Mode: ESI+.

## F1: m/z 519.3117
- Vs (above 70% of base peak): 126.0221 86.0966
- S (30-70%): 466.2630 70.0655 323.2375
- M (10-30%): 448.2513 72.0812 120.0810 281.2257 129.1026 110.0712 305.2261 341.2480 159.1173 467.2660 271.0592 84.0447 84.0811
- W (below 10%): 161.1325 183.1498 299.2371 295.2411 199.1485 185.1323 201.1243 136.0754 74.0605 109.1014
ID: Best ion formula, uncertain: C25H47N2O7S+. RT 203 s.
Possible structures for C25H43NO7S [M+NH4]+ (probability): 11% CC(CC(=O)NCCS(=O)(=O)O)C1CCC2C3C(O)C(O)C4CC(O)CCC4(C)C3CCC12C (in silico); 89% none of these
Fragment ions: 70.0655 = C4H8N+; 72.0812 = C4H10N+; 84.0447 = C4H6NO+; 84.0811 = C5H10N+; 86.0966 = C5H12N+; 120.0810 = C8H10N+; 126.0221 = C2H8NO3S+; 129.1026 = C6H13N2O+; 136.0754 = C8H10NO+; 159.1173 = C12H15+; 161.1325 = C12H17+; 183.1498 = C10H19N2O+; 185.1323 = C14H17+; 199.1485 = C15H19+; 201.1243 = C9H17N2O3+; 281.2257 = C21H29+; 295.2411 = C22H31+; 341.2480 = C23H33O2+; 448.2513 = C25H38NO4S+; 466.2630 = C25H40NO5S+

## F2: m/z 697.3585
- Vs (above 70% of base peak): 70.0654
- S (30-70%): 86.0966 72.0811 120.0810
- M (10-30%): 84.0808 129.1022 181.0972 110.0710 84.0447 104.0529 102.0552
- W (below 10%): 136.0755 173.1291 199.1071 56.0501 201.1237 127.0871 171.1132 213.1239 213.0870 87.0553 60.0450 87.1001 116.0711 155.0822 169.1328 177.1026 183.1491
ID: Best ion formula, uncertain: C35H49N6O9+. A better scan would help confirm this. RT 204 s.
Fragment ions: 56.0501 = C3H6N+; 70.0654 = C4H8N+; 72.0811 = C4H10N+; 84.0447 = C4H6NO+; 84.0808 = C5H10N+; 86.0966 = C5H12N+; 102.0552 = C4H8NO2+; 110.0710 = C5H8N3+; 120.0810 = C8H10N+; 127.0871 = C6H11N2O+; 129.1022 = C6H13N2O+; 136.0755 = C8H10NO+; 171.1132 = C8H15N2O2+; 173.1291 = C8H17N2O2+; 181.0972 = C9H13N2O2+; 199.1071 = C9H15N2O3+; 201.1237 = C9H17N2O3+; 213.0870 = C9H13N2O4+; 213.1239 = C10H17N2O3+

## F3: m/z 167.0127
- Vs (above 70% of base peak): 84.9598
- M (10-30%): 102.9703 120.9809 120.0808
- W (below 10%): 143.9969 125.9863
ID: Probably not a sample metabolite as such: calcium adduct ion, CaC5H7N2O2+. RT 205 s.

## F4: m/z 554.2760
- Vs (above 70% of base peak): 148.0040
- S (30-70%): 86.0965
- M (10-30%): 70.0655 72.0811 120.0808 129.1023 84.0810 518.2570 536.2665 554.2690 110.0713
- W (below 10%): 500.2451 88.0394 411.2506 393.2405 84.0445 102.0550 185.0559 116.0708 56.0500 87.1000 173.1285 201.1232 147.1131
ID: Best ion formula, uncertain: C26H45NNaO8S+. Class: Steroids and steroid derivatives. RT 206 s.
Possible structures for C26H45NO8S [M+Na]+ (probability): 5% CC(CCC(=O)NCCS(=O)(=O)O)C1CCC2C3C(O)CC4C(O)C(O)CCC4(C)C3CC(O)C12C; 4% CC(CCC(=O)NCCS(=O)(=O)O)C1CCC2(O)C3C(O)CC4CC(O)CC(O)C4(C)C3CCC12C; 3% CC(CCC(=O)NCCS(=O)(=O)O)C1CCC2C3C(O)C(O)C4CC(O)CCC4(C)C3CC(O)C12C (in silico); 88% none of these
Fragment ions: 70.0655 = C4H8N+; 72.0811 = C4H10N+; 84.0445 = C4H6NO+; 84.0810 = C5H10N+; 86.0965 = C5H12N+; 88.0394 = C3H6NO2+; 102.0550 = C4H8NO2+; 120.0808 = C8H10N+; 536.2665 = C26H43NNaO7S+

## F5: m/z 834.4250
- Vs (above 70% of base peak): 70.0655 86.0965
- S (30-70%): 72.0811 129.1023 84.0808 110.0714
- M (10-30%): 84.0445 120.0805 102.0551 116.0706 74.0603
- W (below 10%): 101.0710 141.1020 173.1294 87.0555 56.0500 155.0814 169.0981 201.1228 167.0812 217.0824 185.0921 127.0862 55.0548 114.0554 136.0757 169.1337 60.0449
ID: Low-mass fragments fit 129.1023 C6H13N2O+, 120.0805 C8H10N+, 116.0706 C5H10NO2+, 110.0714 C5H8N3+, 102.0551 C4H8NO2+, 101.0710 C4H9N2O+, 86.0965 C5H12N+, 84.0808 C5H10N+, 84.0445 C4H6NO+, 74.0603 C3H8NO+, 72.0811 C4H10N+, 70.0655 C4H8N+. Possible markers: 120.0805 (phenylalanine immonium), 110.0714 (histidine immonium), 86.0965 (leucine or isoleucine immonium). RT 210 s.

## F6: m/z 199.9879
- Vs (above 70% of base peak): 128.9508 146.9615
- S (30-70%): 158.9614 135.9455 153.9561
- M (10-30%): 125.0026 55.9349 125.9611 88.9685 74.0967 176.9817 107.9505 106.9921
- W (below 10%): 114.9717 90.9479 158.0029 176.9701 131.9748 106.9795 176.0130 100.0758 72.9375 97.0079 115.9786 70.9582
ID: Reads as inorganic or metal-containing ion. RT 212 s.

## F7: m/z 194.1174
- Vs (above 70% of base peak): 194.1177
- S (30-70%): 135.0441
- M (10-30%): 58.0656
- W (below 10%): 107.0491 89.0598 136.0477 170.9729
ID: Tentatively (4-carboxyphenyl)methyl-trimethylazanium, C[N+](C)(C)Cc1ccc(C(=O)O)cc1 (C11H16NO2, [M]+). RT 212 s.
Possible structures for C11H16NO2 [M]+ (probability): 58% (4-carboxyphenyl)methyl-trimethylazanium, C[N+](C)(C)Cc1ccc(C(=O)O)cc1; 6% (3-carboxyphenyl)methyl-trimethylazanium, C[N+](C)(C)Cc1cccc(C(=O)O)c1; 36% none of these
Fragment ions: 58.0656 = C3H8N+; 107.0491 = C7H7O+; 135.0441 = C8H7O2+; 194.1177 = C11H16NO2+ (precursor)

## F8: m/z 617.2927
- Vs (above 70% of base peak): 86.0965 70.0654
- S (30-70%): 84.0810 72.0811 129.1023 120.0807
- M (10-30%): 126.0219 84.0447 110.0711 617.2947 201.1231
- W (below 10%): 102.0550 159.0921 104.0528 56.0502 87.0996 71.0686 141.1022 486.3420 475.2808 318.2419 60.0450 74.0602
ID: Low-mass fragments fit 159.0921 C10H11N2+, 129.1023 C6H13N2O+, 120.0807 C8H10N+, 110.0711 C5H8N3+, 102.0550 C4H8NO2+, 86.0965 C5H12N+, 84.0810 C5H10N+, 84.0447 C4H6NO+, 72.0811 C4H10N+, 70.0654 C4H8N+, 56.0502 C3H6N+. Possible markers: 120.0807 (phenylalanine immonium), 110.0711 (histidine immonium), 86.0965 (leucine or isoleucine immonium). RT 212 s.

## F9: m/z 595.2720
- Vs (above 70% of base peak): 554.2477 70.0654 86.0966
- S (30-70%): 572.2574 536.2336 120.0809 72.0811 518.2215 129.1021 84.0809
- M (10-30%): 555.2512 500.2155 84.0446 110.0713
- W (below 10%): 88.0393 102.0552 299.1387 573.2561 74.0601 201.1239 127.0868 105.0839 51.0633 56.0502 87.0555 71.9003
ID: Best ion formula, uncertain: C26H47N2O9S2+. Another ion of the same compound would help confirm this. RT 214 s.
Fragment ions: 56.0502 = C3H6N+; 70.0654 = C4H8N+; 72.0811 = C4H10N+; 74.0601 = C3H8NO+; 84.0446 = C4H6NO+; 84.0809 = C5H10N+; 86.0966 = C5H12N+; 87.0555 = C3H7N2O+; 88.0393 = C3H6NO2+; 102.0552 = C4H8NO2+; 120.0809 = C8H10N+; 127.0868 = C6H11N2O+; 129.1021 = C6H13N2O+; 201.1239 = C9H17N2O3+; 299.1387 = C17H19N2O3+; 500.2155 = C24H38NO6S2+; 536.2336 = C24H42NO8S2+; 554.2477 = C24H44NO9S2+

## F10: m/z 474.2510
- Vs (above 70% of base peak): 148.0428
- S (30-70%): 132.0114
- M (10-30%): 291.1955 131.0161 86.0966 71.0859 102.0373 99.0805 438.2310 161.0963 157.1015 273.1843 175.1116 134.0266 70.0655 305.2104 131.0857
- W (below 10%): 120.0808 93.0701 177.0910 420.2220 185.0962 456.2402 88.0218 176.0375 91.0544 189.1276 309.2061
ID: Likely formula C23H39NO7S ([M+H]+, ion C23H40NO7S+). RT 217 s.
Fragment ions: 70.0655 = C4H8N+; 71.0859 = C5H11+; 86.0966 = C5H12N+; 88.0218 = C3H6NS+; 91.0544 = C7H7+; 93.0701 = C7H9+; 99.0805 = C6H11O+; 102.0373 = C4H8NS+; 120.0808 = C8H10N+; 131.0161 = C5H7O2S+; 131.0857 = C10H11+; 132.0114 = C4H6NO2S+; 134.0266 = C4H8NO2S+; 148.0428 = C5H10NO2S+; 157.1015 = C12H13+; 161.0963 = C11H13O+; 175.1116 = C12H15O+; 176.0375 = C6H10NO3S+; 177.0910 = C11H13O2+; 185.0962 = C13H13O+; 189.1276 = C13H17O+; 273.1843 = C18H25O2+; 291.1955 = C18H27O3+; 305.2104 = C19H29O3+; 309.2061 = C18H29O4+; 420.2220 = C23H34NO4S+; 438.2310 = C23H36NO5S+; 456.2402 = C23H38NO6S+

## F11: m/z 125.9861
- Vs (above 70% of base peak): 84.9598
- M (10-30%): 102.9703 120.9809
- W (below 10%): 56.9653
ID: Probably not a sample metabolite as such: calcium adduct ion, CaC3H4NO2+. RT 218 s.

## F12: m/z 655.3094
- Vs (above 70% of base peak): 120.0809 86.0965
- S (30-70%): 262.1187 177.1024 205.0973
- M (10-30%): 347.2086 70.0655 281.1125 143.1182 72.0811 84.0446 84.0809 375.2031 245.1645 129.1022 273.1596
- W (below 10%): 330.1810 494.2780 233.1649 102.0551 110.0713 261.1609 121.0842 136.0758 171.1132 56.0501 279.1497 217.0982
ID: [M+H]+ of C32H42N6O9; a weak lead is CC(C)CC(NC(=O)CNC(=O)C(Cc1ccccc1)NC(=O)CN)C(=O)NC(Cc1ccccc1)C(=O)NC(CC(=O)O)C(=O)O or something close to it. RT 219 s.
Possible structures for C32H42N6O9 [M+H]+ (probability): 35% CC(C)CC(NC(=O)CNC(=O)C(Cc1ccccc1)NC(=O)CN)C(=O)NC(Cc1ccccc1)C(=O)NC(CC(=O)O)C(=O)O; 3% CCC(C)C(NC(=O)CNC(=O)C(Cc1ccccc1)NC(=O)CN)C(=O)NC(Cc1ccccc1)C(=O)NC(CC(=O)O)C(=O)O (in silico); 62% none of these
Fragment ions: 70.0655 = C4H8N+; 72.0811 = C4H10N+; 84.0446 = C4H6NO+; 84.0809 = C5H10N+; 86.0965 = C5H12N+; 102.0551 = C4H8NO2+; 110.0713 = C5H8N3+; 120.0809 = C8H10N+; 129.1022 = C6H13N2O+; 136.0758 = C8H10NO+; 143.1182 = C7H15N2O+; 171.1132 = C8H15N2O2+; 177.1024 = C10H13N2O+; 205.0973 = C11H13N2O2+; 233.1649 = C14H21N2O+; 245.1645 = C15H21N2O+; 261.1609 = C15H21N2O2+; 262.1187 = C13H16N3O3+; 273.1596 = C16H21N2O2+; 330.1810 = C18H24N3O3+; 347.2086 = C18H27N4O3+

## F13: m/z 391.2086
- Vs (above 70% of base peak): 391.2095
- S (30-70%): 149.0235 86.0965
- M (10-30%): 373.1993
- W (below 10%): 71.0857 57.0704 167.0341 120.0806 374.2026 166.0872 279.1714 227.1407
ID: Precursor loses H2O to 373.1993. Low-mass fragments fit 120.0806 C8H10N+, 86.0965 C5H12N+, 71.0857 C5H11+, 57.0704 C4H9+. Possible markers: 86.0965 (leucine or isoleucine immonium). RT 219 s.

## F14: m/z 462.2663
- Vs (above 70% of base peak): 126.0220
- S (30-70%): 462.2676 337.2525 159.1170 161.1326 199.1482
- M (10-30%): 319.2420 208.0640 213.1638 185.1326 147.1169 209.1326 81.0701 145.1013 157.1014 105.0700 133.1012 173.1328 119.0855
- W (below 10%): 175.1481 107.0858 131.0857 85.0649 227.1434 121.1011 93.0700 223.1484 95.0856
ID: Best ion formula, uncertain: C26H40NO4S+. RT 220 s.
Fragment ions: 81.0701 = C6H9+; 85.0649 = C5H9O+; 93.0700 = C7H9+; 95.0856 = C7H11+; 105.0700 = C8H9+; 107.0858 = C8H11+; 119.0855 = C9H11+; 121.1011 = C9H13+; 126.0220 = C2H8NO3S+; 131.0857 = C10H11+; 133.1012 = C10H13+; 145.1013 = C11H13+; 147.1169 = C11H15+; 157.1014 = C12H13+; 159.1170 = C12H15+; 161.1326 = C12H17+; 173.1328 = C13H17+; 175.1481 = C13H19+; 185.1326 = C14H17+; 199.1482 = C15H19+; 208.0640 = C7H14NO4S+; 209.1326 = C16H17+; 213.1638 = C16H21+; 223.1484 = C17H19+; 227.1434 = C16H19O+; 319.2420 = C24H31+; 337.2525 = C24H33O+; 462.2676 = C26H40NO4S+ (precursor)

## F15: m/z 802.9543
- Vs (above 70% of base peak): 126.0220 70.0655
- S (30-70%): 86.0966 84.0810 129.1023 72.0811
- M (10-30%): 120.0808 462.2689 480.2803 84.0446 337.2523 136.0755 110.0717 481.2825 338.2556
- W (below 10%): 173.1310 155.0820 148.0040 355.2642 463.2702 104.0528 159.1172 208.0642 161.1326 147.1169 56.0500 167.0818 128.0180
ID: Low-mass fragments fit 167.0818 C8H11N2O2+, 161.1326 C12H17+, 159.1172 C12H15+, 155.0820 C7H11N2O2+, 147.1169 C11H15+, 129.1023 C6H13N2O+, 120.0808 C8H10N+, 86.0966 C5H12N+, 84.0810 C5H10N+, 84.0446 C4H6NO+, 72.0811 C4H10N+, 70.0655 C4H8N+, 56.0500 C3H6N+. Possible markers: 120.0808 (phenylalanine immonium), 86.0966 (leucine or isoleucine immonium), 84.0810 (lysine or pipecolate immonium). RT 223 s.

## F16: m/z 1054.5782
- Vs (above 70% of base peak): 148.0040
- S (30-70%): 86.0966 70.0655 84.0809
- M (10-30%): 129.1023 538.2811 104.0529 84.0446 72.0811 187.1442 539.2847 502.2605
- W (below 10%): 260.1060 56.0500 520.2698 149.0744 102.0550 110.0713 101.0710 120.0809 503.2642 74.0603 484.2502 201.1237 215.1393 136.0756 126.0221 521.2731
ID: Ion formula C52H90N2NaO14S2+; adduct and structure open. The selected precursor is its M+1 isotope peak. RT 224 s.

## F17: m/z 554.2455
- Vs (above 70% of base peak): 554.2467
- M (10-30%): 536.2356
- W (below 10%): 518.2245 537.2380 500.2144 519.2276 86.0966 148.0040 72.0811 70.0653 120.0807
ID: Precursor loses H2O to 536.2356, 2 H2O to 518.2245, 3 H2O to 500.2144. Low-mass fragments fit 86.0966 C5H12N+, 72.0811 C4H10N+. RT 225 s.

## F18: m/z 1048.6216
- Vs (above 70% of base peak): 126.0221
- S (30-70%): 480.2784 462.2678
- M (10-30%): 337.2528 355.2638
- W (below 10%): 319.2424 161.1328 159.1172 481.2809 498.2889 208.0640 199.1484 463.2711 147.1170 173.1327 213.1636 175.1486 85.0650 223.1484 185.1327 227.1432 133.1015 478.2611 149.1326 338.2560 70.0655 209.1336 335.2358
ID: Best ion formula, uncertain: C52H94N3O14S2+. Another ion of the same compound would help confirm this. RT 225 s.
Fragment ions: 126.0221 = C2H8NO3S+; 159.1172 = C12H15+; 161.1328 = C12H17+; 199.1484 = C15H19+; 208.0640 = C7H14NO4S+; 355.2638 = C24H35O2+; 480.2784 = C26H42NO5S+

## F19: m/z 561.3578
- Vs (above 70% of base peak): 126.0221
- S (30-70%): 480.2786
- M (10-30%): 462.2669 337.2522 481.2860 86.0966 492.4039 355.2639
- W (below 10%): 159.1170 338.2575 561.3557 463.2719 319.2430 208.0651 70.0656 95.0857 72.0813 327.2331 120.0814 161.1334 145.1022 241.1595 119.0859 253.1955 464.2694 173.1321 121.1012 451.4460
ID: Best ion formula, uncertain: C28H53N2O7S+. RT 225 s.
Possible structures for C28H49NO7S [M+NH4]+ (probability): 10% CCC1C(O)C2C3CCC(C(C)CCC(=O)NCCS(=O)(=O)O)C3(C)CC(O)C2C2(C)CCC(O)CC12; 6% COC1(OC)CCC2(C)C(CC(O)C3C2CCC2(C)C(C(C)CCC(=O)NCCS(=O)(=O)O)CCC32)C1 (in silico); 84% none of these
Fragment ions: 70.0656 = C4H8N+; 86.0966 = C5H12N+; 126.0221 = C2H8NO3S+; 159.1170 = C12H15+; 319.2430 = C16H35N2O2S+; 337.2522 = C16H37N2O3S+; 462.2669 = C26H40NO4S+; 480.2786 = C26H42NO5S+; 481.2860 = C26H43NO5S+•; 561.3557 = C28H53N2O7S+ (precursor)
